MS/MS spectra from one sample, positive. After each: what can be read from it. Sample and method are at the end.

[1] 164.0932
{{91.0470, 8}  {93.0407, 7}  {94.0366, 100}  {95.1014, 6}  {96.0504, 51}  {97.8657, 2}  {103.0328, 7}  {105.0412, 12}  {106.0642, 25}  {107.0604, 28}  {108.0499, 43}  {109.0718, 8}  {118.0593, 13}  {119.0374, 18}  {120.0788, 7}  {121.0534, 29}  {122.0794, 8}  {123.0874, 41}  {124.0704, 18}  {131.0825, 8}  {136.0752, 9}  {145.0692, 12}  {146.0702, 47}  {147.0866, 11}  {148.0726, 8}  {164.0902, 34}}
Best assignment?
Tentative composition C7H10N5+. Much of the strong signal is not assigned to this ion. tR 2.0 min.

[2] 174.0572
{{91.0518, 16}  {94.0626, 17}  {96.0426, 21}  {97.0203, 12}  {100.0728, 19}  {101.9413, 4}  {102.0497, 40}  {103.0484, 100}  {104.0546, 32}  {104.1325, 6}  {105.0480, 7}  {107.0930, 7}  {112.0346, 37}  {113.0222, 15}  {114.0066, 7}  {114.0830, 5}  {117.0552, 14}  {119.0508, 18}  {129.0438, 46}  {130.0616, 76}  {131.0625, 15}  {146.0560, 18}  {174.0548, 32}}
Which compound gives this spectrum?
No annotation. tR 2.3 min.

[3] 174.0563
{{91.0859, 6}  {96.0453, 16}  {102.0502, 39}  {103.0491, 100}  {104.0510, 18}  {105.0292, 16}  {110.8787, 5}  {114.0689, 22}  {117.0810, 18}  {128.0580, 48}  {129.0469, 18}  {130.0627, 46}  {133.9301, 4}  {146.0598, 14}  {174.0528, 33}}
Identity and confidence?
The ion is C10H8NO2+. A better scan would help confirm this. Much of the strong signal is not assigned to this ion. tR 2.3 min.

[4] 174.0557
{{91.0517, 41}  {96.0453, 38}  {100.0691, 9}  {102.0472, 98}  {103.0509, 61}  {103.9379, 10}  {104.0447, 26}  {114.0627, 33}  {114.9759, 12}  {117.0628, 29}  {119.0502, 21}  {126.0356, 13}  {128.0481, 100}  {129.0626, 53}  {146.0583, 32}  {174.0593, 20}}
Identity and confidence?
Likely formula C10H7NO2 ([M+H]+, ion C10H8NO2+). tR 2.3 min.

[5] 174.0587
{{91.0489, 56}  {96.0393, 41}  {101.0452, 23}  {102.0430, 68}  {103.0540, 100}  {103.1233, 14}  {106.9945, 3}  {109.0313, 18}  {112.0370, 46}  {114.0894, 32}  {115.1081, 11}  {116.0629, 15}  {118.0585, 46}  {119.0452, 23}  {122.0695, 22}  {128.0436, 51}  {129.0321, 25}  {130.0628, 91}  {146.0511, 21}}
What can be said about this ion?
Not annotated. tR 2.4 min.

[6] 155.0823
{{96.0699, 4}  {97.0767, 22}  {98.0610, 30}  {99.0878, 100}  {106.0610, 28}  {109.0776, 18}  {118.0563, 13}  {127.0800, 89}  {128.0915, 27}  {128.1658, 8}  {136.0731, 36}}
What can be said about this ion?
Tentative composition C7H11N2O2+. Much of the strong signal is not assigned to this ion. tR 2.9 min.

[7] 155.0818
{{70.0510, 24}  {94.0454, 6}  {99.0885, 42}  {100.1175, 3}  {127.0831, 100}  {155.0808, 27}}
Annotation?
Likely formula C7H10N2O2 ([M+H]+, ion C7H11N2O2+). tR 2.9 min.

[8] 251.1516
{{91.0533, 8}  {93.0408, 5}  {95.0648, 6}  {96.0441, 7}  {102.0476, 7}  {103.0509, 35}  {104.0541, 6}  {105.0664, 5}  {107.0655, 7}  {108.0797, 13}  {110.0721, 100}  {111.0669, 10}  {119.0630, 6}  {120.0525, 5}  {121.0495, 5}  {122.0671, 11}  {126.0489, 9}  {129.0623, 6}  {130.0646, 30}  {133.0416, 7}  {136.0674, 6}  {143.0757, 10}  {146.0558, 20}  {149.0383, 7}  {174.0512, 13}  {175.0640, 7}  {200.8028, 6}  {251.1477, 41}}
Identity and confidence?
Low-mass fragments fit 130.0646 C9H8N+, 108.0797 C7H10N+, 91.0533 C7H7+. Often a marker: 130.0646 (indole methylene); isomers are possible. tR 3.0 min.

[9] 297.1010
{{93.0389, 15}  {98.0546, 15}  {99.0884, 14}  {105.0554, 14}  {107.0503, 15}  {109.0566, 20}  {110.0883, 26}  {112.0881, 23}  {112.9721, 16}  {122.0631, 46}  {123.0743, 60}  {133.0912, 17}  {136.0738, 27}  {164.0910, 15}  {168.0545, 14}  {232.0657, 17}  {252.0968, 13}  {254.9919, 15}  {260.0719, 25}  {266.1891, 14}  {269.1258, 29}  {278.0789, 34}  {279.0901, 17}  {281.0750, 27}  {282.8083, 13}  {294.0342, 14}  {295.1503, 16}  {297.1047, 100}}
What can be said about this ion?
Neutral losses: H2O to 279.0901. tR 3.0 min.

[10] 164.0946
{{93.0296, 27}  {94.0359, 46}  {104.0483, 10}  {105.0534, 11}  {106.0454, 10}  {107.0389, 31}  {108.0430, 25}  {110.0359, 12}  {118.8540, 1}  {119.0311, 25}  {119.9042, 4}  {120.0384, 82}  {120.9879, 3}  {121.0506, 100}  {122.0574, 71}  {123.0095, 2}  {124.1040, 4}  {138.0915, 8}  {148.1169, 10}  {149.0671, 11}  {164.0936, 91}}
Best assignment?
Not annotated. tR 3.0 min.

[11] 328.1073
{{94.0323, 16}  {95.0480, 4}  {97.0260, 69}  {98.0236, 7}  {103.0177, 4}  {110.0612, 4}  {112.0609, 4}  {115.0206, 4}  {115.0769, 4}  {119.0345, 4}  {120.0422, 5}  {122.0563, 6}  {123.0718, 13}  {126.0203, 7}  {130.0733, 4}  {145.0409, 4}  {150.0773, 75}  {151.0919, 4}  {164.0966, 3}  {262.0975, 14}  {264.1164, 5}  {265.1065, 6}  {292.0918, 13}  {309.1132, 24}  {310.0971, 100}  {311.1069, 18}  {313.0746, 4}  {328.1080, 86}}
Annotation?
Neutral losses: H2O to 310.0971. Low-mass fragments fit 98.0236 C4H4NO2+. tR 3.0 min.

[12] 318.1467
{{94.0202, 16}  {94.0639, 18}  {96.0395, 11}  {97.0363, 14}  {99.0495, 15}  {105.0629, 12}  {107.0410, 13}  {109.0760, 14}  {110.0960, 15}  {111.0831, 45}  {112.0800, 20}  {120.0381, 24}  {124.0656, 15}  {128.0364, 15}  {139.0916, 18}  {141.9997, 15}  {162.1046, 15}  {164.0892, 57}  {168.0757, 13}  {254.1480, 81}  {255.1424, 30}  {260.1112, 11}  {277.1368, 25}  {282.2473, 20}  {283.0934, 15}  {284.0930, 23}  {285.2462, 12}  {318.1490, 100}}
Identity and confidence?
Low-mass fragments fit 110.0960 C7H12N+, 109.0760 C6H9N2+. tR 3.2 min.

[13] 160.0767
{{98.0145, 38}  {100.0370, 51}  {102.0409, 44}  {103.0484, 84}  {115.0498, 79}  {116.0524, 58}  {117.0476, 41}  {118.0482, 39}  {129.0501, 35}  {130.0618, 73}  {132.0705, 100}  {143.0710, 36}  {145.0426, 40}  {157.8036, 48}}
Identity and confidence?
Tentative composition C10H10NO+. A better scan would help confirm this. Much of the strong signal is not assigned to this ion. tR 3.3 min.

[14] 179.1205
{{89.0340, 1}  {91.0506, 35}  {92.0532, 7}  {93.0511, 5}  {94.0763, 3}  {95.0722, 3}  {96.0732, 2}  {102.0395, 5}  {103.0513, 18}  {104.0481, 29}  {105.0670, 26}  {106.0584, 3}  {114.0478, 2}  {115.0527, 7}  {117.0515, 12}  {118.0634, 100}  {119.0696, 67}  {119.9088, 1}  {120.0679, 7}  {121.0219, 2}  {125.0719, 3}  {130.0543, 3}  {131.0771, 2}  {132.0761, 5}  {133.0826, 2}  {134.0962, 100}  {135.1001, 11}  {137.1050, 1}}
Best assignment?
No confident match or formula. tR 3.4 min.

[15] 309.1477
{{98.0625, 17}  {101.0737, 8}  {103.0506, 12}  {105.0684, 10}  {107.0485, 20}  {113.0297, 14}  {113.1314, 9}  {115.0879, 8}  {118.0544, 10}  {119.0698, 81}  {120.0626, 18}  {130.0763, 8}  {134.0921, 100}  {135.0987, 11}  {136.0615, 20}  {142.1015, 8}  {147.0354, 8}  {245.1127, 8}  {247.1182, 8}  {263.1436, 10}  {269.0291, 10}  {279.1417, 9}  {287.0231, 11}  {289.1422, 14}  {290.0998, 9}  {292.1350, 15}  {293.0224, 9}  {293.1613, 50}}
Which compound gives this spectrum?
Low-mass fragments fit 119.0698 C5H11O3+, 113.1314 C8H17+. tR 3.6 min.

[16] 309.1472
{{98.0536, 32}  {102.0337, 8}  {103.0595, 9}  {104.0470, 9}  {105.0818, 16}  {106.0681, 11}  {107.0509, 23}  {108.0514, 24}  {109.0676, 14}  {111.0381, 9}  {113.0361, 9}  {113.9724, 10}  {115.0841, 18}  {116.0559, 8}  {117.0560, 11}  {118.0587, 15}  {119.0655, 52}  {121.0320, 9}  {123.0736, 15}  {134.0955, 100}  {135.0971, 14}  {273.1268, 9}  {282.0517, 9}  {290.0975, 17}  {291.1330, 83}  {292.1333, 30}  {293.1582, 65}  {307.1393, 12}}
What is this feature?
Neutral losses: C8H13NO5 to 106.0681. Low-mass fragments fit 134.0955 C9H12N+, 102.0337 C7H4N+. tR 3.7 min.

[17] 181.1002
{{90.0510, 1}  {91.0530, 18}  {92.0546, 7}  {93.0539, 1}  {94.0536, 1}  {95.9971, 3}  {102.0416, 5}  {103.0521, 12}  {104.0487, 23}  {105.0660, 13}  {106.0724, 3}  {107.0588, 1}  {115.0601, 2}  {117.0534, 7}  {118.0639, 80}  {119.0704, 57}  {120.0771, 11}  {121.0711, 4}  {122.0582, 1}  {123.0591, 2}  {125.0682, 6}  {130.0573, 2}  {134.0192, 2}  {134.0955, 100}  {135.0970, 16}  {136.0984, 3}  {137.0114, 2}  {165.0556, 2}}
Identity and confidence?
Neutral losses: C6H6 to 103.0521. tR 3.7 min.

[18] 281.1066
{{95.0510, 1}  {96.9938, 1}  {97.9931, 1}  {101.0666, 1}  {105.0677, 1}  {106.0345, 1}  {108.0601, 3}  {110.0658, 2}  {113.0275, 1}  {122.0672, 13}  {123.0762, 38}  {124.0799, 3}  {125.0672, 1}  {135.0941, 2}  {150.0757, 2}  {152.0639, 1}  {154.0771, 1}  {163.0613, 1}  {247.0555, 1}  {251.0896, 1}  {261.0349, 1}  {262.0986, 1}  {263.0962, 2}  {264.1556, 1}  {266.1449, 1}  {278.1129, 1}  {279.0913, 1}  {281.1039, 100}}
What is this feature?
Tentative composition C12H17N4O2S+. tR 3.8 min.

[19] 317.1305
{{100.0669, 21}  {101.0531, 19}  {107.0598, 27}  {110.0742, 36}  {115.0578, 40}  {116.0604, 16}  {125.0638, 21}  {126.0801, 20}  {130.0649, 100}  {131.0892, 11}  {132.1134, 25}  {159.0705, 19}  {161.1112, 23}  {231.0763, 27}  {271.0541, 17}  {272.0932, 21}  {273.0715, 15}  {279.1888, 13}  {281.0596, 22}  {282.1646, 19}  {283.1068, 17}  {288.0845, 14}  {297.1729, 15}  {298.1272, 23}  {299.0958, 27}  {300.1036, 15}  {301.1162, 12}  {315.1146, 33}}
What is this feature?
Neutral losses: NH3 to 300.1036. Low-mass fragments fit 130.0649 C9H8N+, 107.0598 C6H7N2+. Often a marker: 130.0649 (indole methylene); isomers are possible. tR 4.0 min.

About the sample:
Organism: Streptomyces
Instrument: micrOTOF-Q II
Sample metadata: medium: A1 liquid medium; setting: deep sea; insecticidal activity class: C; material: bacterial culture extract; method: C18 reverse phase, ESI positive, micrOTOF-Q II; extract: ethyl acetate
Title: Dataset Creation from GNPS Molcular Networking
